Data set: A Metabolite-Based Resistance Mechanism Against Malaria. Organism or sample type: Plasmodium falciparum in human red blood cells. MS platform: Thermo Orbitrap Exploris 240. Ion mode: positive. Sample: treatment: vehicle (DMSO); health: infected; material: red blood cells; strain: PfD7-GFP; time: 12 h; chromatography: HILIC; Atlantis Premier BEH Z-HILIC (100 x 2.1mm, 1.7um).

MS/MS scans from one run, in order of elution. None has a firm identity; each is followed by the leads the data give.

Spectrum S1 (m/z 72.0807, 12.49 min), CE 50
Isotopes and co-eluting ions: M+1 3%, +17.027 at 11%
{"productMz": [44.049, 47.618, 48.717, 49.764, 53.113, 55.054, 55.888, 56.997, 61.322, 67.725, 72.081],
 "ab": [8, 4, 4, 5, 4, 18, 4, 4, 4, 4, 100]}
Ion C4H10N+, likely [M+H]+ of C4H9N; structure open.

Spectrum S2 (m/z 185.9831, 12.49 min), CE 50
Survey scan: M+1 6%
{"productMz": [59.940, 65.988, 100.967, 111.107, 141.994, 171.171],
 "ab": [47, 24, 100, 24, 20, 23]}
Reads as inorganic or metal-containing ion. A better scan would help confirm this. Estimated probability 0.78.

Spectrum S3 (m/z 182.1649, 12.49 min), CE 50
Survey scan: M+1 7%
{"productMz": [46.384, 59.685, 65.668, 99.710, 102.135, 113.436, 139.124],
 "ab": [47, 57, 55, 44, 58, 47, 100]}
Ion formula C10H20N3+; adduct and structure open. A better scan would help confirm this. Much of the strong signal is not assigned to this ion.
